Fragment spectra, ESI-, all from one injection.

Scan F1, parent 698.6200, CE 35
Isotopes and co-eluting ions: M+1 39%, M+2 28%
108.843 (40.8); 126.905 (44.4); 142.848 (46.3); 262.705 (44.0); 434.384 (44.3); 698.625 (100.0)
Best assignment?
Likely inorganic or metal-containing ion. (p = 0.65). Retention 10.6 min.

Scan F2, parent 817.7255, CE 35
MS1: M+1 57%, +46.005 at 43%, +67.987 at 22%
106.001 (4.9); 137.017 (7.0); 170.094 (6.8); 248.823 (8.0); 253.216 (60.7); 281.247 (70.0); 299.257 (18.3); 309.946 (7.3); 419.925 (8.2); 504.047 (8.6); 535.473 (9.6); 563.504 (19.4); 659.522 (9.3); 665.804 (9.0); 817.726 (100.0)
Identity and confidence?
Tentative composition C52H97O6-. (p = 0.79). Retention 10.4 min.
Peaks: 817.726 = C52H97O6- precursor; 563.504 = C36H67O4-; 535.473 = C34H63O4-; 299.257 = C18H35O3-; 281.247 = C18H33O2-; 253.216 = C16H29O2-

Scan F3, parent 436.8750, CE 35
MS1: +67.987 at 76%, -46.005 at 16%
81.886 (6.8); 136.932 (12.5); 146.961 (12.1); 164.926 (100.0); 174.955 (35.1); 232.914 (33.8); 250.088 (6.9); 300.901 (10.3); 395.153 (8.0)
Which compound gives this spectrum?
Likely inorganic or metal-containing ion. (p = 0.80). Retention 10.6 min.

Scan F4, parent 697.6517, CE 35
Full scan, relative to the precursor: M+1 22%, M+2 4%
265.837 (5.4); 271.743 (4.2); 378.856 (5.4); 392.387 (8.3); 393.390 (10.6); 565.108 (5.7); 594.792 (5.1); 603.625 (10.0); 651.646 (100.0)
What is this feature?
Likely inorganic or metal-containing ion. (p = 0.80). Retention 10.6 min.

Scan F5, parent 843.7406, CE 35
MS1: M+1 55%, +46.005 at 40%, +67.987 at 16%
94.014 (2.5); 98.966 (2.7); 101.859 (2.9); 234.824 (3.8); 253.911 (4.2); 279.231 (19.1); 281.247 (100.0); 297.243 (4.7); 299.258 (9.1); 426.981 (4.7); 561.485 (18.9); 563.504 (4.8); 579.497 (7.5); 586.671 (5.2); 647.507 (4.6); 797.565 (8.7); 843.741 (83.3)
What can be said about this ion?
Likely formula C54H100O6 ([M-H]-, ion C54H99O6-). (p = 0.74). Retention 10.6 min.
Peaks: 843.741 = C54H99O6- precursor; 579.497 = C36H67O5-; 563.504 = C36H67O4-; 561.485 = C36H65O4-; 299.258 = C18H35O3-; 297.243 = C18H33O3-; 281.247 = C18H33O2-; 279.231 = C18H31O2-
Ranked candidates for C54H100O6 [M-H]-: CCCCCCCCC=CCCCCCCCC(=O)OC(CC=CCCCCCCCC(=O)OC(CCCCCC)CCCCCCCCCCC(=O)O)CCCCCC, p=50%; 9,10-bis[[(Z)-octadec-9-enoyl]oxy]octadecanoic acid, CCCCCCCCC=CCCCCCCCC(=O)OC(CCCCCCCC)C(CCCCCCCC(=O)O)OC(=O)CCCCCCCC=CCCCCCCCC, p=6%; none of these, p=44%

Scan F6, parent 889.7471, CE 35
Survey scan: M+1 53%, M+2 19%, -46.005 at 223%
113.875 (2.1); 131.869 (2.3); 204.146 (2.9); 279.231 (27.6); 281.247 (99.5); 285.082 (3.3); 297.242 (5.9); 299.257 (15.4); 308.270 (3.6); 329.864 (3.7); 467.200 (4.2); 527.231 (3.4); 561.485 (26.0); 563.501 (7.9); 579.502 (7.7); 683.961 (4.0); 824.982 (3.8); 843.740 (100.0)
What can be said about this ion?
Tentative composition C55H101O8-. (p = 0.63). Retention 10.5 min.
Peaks: 843.740 = C54H99O6- (loss of CH2O2); 579.502 = C36H67O5-; 563.501 = C36H67O4-; 561.485 = C36H65O4-; 299.257 = C18H35O3-; 297.242 = C18H33O3-; 281.247 = C18H33O2-; 279.231 = C18H31O2-

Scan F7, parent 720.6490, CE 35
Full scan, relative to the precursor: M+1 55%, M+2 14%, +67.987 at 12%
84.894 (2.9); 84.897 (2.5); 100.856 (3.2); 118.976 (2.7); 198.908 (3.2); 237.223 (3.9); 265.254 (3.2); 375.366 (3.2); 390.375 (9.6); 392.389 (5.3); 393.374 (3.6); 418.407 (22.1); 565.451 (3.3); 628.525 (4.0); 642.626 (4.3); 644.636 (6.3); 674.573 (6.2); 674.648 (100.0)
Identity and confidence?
Tentatively the lipid Cer 44:2;O2 (C44H85NO3, [M+HCOO]-). (p = 0.52). Retention 10.4 min.
Peaks: 674.648 = C44H84NO3- (loss of CH2O2); 644.636 = C43H82NO2- (loss of C2H4O3); 418.407 = C28H52NO-; 392.389 = C26H50NO-; 390.375 = C26H48NO-

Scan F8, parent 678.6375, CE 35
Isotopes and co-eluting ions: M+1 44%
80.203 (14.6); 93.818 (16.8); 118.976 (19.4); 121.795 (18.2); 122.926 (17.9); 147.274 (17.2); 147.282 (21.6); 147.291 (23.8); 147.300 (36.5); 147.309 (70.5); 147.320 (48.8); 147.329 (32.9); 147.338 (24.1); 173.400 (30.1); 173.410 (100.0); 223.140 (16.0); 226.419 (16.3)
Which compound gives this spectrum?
Tentative composition C43H84NO4-. A better scan would help confirm this. Some main peaks are unassigned, so the spectrum may be mixed. Retention 10.4 min.

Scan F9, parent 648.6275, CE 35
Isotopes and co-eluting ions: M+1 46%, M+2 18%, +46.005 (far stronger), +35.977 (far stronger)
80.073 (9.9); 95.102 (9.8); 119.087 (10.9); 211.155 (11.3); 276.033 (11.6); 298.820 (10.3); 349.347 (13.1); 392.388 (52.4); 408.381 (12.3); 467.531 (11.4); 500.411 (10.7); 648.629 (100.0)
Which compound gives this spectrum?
Tentatively the lipid Cer 42:1;O2 (C42H83NO3, [M-H]-). (p = 0.69). Retention 10.4 min.
Peaks: 648.629 = C42H82NO3- precursor; 408.381 = C26H50NO2-; 392.388 = C26H50NO-; 349.347 = C24H45O-; 119.087 = C9H11-

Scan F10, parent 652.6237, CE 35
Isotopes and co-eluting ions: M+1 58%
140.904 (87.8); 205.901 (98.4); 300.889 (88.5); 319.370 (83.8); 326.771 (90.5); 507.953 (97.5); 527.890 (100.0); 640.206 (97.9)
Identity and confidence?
Likely inorganic or metal-containing ion. (p = 0.65). Retention 10.4 min.

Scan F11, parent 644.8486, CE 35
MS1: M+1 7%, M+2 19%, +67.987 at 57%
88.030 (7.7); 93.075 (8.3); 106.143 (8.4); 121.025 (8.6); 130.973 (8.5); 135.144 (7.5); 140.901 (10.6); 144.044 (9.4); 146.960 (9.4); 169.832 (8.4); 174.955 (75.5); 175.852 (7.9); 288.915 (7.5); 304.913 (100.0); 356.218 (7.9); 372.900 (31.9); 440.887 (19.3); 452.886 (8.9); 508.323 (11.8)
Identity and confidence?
Likely inorganic or metal-containing ion. (p = 0.80). Retention 10.6 min.

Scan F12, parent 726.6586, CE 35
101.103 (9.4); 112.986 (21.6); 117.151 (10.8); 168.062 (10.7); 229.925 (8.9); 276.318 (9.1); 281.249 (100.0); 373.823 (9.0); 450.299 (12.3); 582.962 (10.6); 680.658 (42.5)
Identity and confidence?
Tentative composition C44H88NO6-. (p = 0.65) The spectrum may be mixed. Retention 10.4 min.
Peaks: 680.658 = C43H86NO4- (loss of CH2O2); 281.249 = C18H33O2-

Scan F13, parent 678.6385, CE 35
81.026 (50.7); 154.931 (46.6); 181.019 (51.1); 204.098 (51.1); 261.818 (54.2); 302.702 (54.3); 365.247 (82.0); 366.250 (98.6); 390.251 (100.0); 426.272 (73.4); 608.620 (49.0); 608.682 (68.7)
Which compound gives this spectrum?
Tentative composition C43H84NO4-. A better scan would help confirm this. The spectrum may be mixed. Retention 10.5 min.

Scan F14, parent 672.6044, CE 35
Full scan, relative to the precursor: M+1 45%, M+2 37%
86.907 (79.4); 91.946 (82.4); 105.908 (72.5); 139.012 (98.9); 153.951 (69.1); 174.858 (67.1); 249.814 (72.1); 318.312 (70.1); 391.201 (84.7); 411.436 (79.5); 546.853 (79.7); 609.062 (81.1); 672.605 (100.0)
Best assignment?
Tentative composition C41H83ClNO3-. This ion alone may not settle the call. Some main peaks are unassigned, so the spectrum may be mixed. Retention 10.4 min.

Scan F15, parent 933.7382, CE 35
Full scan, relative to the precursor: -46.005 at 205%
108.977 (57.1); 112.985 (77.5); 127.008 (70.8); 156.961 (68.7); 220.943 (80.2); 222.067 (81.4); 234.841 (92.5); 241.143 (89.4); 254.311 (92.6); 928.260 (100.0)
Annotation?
Tentative composition C56H101O10-. A better scan would help confirm this. Some main peaks are unassigned, so the spectrum may be mixed. Retention 10.4 min.

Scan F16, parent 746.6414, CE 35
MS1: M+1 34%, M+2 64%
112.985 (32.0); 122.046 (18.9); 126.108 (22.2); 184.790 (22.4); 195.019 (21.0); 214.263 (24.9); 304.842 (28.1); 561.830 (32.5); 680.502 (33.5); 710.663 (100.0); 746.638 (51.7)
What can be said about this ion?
Composition C44H89ClNO5-; not identified further. A better scan would help confirm this. Some main peaks are unassigned, so the spectrum may be mixed. Retention 10.4 min.

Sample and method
Source: Homo sapiens
Instrument: Obitrap ID-X Tribrid
Study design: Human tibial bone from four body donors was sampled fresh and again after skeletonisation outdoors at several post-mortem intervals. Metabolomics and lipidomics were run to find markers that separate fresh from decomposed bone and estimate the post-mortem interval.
Method: HILIC, negative ESI, metabolomics
Material: tibial bone
Time: 872 days post-mortem
Clinical group: deceased body donor
Decomposition stage: Skeletonised
Data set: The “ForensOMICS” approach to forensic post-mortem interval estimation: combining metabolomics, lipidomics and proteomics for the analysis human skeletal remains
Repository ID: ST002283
